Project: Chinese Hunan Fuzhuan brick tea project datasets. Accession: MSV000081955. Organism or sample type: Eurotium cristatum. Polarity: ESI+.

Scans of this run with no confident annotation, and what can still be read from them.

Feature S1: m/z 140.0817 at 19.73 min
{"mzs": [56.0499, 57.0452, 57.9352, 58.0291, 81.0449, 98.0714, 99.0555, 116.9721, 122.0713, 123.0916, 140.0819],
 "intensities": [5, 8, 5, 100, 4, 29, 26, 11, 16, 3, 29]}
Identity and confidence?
Ion C6H10N3O+, likely [M+H]+ of C6H9N3O; structure open. Confidence 0.88.
Peaks:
  56.0499 = C3H6N+ (C3H4N2O lost)
  57.0452 = C2H5N2+ (C4H5NO lost)
  58.0291 = C2H4NO+ (C4H6N2 lost)
  81.0449 = C4H5N2+ (C2H5NO lost)
  98.0714 = C4H8N3+ (C2H2O lost)
  99.0555 = C4H7N2O+ (C2H3N lost)
  122.0713 = C6H8N3+ (H2O lost)
  140.0819 = C6H10N3O+ precursor

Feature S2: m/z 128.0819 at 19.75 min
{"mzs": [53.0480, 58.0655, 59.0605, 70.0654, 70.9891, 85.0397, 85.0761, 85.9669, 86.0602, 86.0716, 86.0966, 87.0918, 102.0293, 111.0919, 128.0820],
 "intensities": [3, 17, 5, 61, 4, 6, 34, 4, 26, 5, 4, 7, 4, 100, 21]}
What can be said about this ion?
Best ion formula, uncertain: C5H10N3O+. Confidence 0.80.
Peaks:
  58.0655 = C3H8N+ (C2H2N2O lost)
  59.0605 = C2H7N2+ (C3H3NO lost)
  70.0654 = C4H8N+ (CH2N2O lost)
  85.0397 = C3H5N2O+ (C2H5N lost)
  85.0761 = C4H9N2+ (HNCO lost)
  86.0602 = C4H8NO+ (CH2N2 lost)
  86.0716 = C3H8N3+ (C2H2O lost)
  128.0820 = C5H10N3O+ precursor

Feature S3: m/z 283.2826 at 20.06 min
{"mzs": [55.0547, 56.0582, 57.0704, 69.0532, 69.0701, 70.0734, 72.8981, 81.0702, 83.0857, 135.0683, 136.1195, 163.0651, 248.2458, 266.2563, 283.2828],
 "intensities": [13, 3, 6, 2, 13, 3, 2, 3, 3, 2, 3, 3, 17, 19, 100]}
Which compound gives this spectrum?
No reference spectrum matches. No formula scored well. Neutral losses: NH3 to 266.2563, H2O + NH3 to 248.2458. Small ions: 83.0857 C6H11+, 81.0702 C6H9+, 69.0701 C5H9+, 57.0704 C4H9+, 55.0547 C4H7+.

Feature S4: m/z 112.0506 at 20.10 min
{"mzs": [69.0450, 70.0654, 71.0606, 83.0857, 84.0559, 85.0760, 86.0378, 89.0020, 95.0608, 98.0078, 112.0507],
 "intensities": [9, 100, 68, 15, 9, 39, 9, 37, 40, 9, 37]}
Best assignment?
Best ion formula, uncertain: C4H6N3O+.

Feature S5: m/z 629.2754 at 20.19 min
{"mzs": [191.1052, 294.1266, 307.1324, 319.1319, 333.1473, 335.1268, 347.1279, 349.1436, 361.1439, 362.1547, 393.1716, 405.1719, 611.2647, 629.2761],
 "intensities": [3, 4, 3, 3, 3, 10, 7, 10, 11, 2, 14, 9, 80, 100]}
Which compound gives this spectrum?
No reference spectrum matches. No formula scored well. Neutral losses: H2O to 611.2647.

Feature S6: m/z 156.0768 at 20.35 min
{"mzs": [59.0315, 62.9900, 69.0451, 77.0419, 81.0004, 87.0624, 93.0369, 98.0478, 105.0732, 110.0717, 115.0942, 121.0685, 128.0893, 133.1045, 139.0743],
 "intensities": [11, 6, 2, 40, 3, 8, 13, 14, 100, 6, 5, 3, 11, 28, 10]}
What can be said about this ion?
The ion is C6H10N3O2+. This ion alone may not settle the call. Some main peaks are unassigned, so the spectrum may be mixed.

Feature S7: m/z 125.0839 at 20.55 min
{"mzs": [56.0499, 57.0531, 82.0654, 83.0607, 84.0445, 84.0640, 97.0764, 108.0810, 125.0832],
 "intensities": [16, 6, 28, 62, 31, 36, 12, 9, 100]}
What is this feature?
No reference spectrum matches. No formula scored well. Small ions: 108.0810 C7H10N+, 97.0764 C5H9N2+, 84.0445 C4H6NO+, 83.0607 C4H7N2+, 82.0654 C5H8N+, 56.0499 C3H6N+.

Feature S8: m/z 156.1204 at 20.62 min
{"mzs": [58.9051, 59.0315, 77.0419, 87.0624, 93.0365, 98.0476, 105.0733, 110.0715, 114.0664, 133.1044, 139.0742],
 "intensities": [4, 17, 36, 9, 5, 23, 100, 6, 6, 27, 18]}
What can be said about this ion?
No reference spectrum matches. No formula scored well.

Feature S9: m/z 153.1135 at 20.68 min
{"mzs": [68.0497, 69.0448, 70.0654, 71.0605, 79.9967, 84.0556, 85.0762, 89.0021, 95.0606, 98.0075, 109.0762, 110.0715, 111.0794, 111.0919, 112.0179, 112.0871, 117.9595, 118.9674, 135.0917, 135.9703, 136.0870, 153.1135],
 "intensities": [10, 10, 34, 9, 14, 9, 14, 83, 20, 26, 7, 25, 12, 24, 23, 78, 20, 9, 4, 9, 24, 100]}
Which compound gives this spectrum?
The ion is C7H13N4+. Confidence 0.97.
Peaks:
  68.0497 = C4H6N+ (C3H7N3 lost)
  69.0448 = C3H5N2+ (C4H8N2 lost)
  70.0654 = C4H8N+ (C3H5N3 lost)
  71.0605 = C3H7N2+ (C4H6N2 lost)
  84.0556 = C3H6N3+ (C4H7N lost)
  85.0762 = C4H9N2+ (C3H4N2 lost)
  95.0606 = C5H7N2+ (C2H6N2 lost)
  109.0762 = C6H9N2+ (CH4N2 lost)
  110.0715 = C5H8N3+ (C2H5N lost)
  111.0919 = C6H11N2+ (CH2N2 lost)
  112.0871 = C5H10N3+ (C2H3N lost)
  136.0870 = C7H10N3+ (NH3 lost)
  153.1135 = C7H13N4+ precursor

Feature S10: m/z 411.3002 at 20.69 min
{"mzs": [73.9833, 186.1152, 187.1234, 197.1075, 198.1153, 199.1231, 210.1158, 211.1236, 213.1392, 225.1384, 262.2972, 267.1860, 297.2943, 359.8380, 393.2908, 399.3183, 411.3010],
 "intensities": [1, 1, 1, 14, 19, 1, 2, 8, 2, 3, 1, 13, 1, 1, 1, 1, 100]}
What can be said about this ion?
Best ion formula, uncertain: C26H39N2O2+. Confidence 0.55.
Peaks:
  187.1234 = C12H15N2+
  197.1075 = C13H13N2+
  198.1153 = C13H14N2+•
  199.1231 = C13H15N2+
  211.1236 = C14H15N2+
  213.1392 = C14H17N2+ (C12H22O2 lost)
  225.1384 = C15H17N2+ (C11H22O2 lost)
  267.1860 = C18H23N2+ (C8H16O2 lost)
  393.2908 = C26H37N2O+ (H2O lost)
  411.3010 = C26H39N2O2+ precursor

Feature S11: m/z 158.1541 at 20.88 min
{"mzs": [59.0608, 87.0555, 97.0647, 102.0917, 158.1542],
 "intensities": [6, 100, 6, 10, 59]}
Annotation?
Best ion formula, uncertain: C9H20NO+. A better scan would help confirm this. Some main peaks are unassigned, so the spectrum may be mixed.

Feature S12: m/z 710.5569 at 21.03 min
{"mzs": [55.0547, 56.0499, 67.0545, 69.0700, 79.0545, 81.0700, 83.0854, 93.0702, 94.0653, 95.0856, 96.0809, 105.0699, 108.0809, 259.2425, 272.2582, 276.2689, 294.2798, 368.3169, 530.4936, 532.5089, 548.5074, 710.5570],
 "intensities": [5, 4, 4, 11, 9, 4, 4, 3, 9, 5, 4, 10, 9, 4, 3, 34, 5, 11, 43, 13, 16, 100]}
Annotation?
Best ion formula, uncertain: C41H76NO8+. Likely class: Sphingolipids. Confidence 0.85.
Peaks:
  55.0547 = C4H7+
  56.0499 = C3H6N+
  67.0545 = C5H7+
  69.0700 = C5H9+
  79.0545 = C6H7+
  81.0700 = C6H9+
  83.0854 = C6H11+
  93.0702 = C7H9+
  94.0653 = C6H8N+
  95.0856 = C7H11+
  96.0809 = C6H10N+
  105.0699 = C8H9+
  108.0809 = C7H10N+
  259.2425 = C19H31+
  272.2582 = C16H34NO2+
  276.2689 = C19H34N+
  294.2798 = C19H36NO+
  368.3169 = C22H42NO3+
  530.4936 = C35H64NO2+ (C6H12O6 lost)
  532.5089 = C35H66NO2+ (C6H10O6 lost)
  710.5570 = C41H76NO8+ precursor

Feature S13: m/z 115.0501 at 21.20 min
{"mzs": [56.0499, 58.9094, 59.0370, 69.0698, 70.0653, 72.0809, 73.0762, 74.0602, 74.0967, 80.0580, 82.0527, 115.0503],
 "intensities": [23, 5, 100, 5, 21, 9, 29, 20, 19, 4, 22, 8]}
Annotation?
Best ion formula, uncertain: C4H7N2O2+. Confidence 0.62.
Peaks:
  56.0499 = C3H6N+ (CHNO2 lost)
  115.0503 = C4H7N2O2+ precursor

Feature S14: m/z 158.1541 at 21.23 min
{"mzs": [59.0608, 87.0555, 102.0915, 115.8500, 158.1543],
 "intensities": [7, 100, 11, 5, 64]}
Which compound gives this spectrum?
Best ion formula, uncertain: C9H20NO+. A better scan would help confirm this. Some main peaks are unassigned, so the spectrum may be mixed.

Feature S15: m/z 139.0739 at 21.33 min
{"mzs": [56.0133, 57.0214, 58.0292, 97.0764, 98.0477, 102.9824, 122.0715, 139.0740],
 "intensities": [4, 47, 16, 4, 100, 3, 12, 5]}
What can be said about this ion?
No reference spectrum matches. No formula scored well. Small ions: 122.0715 C6H8N3+.

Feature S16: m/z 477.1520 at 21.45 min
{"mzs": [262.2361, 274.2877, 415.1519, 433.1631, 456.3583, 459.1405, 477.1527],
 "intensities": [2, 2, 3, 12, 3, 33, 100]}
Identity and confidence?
The ion is C25H26NaO8+.

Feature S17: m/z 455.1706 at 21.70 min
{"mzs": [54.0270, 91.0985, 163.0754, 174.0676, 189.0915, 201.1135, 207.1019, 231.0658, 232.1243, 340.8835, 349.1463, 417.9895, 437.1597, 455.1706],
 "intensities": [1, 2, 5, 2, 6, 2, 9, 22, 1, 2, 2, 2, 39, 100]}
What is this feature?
Best ion formula, uncertain: C25H27O8+. Confidence 0.67.
Peaks:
  163.0754 = C10H11O2+
  189.0915 = C12H13O2+
  207.1019 = C12H15O3+
  231.0658 = C13H11O4+
  437.1597 = C25H25O7+ (H2O lost)
  455.1706 = C25H27O8+ precursor

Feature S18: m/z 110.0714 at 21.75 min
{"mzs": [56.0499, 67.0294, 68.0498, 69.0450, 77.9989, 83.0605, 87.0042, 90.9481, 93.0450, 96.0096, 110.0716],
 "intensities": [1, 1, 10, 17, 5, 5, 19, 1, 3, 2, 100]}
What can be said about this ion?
The ion is C5H8N3+. Confidence 1.00.
Peaks:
  56.0499 = C3H6N+ (C2H2N2 lost)
  67.0294 = C3H3N2+ (C2H5N lost)
  68.0498 = C4H6N+ (CH2N2 lost)
  69.0450 = C3H5N2+ (C2H3N lost)
  83.0605 = C4H7N2+ (HCN lost)
  93.0450 = C5H5N2+ (NH3 lost)
  110.0716 = C5H8N3+ precursor

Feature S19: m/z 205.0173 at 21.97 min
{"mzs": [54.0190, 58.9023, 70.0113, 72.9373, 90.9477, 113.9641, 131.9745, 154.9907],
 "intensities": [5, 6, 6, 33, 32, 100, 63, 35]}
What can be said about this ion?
Likely inorganic or metal-containing ion. Confidence 0.80.

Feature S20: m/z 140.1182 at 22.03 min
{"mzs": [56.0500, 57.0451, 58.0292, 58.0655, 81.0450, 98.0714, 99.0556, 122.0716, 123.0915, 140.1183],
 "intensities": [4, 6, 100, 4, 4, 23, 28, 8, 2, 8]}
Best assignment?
Best ion formula, uncertain: C7H14N3+. The call may need more than this one scan. Some main peaks are unassigned, so the spectrum may be mixed.

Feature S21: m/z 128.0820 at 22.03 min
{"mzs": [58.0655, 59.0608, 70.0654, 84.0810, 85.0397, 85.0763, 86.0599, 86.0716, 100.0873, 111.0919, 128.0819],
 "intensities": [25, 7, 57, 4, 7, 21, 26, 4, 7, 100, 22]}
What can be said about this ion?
Best ion formula, uncertain: C5H10N3O+. Confidence 0.80.
Peaks:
  58.0655 = C3H8N+ (C2H2N2O lost)
  59.0608 = C2H7N2+ (C3H3NO lost)
  70.0654 = C4H8N+ (CH2N2O lost)
  85.0397 = C3H5N2O+ (C2H5N lost)
  85.0763 = C4H9N2+ (HNCO lost)
  86.0599 = C4H8NO+ (CH2N2 lost)
  100.0873 = C4H10N3+ (CO lost)
  128.0819 = C5H10N3O+ precursor

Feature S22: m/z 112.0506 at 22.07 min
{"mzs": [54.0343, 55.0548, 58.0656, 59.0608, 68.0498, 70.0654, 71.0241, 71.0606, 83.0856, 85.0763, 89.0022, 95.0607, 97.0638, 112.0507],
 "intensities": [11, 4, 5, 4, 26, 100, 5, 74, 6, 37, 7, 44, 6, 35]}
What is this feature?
Best ion formula, uncertain: C4H6N3O+.
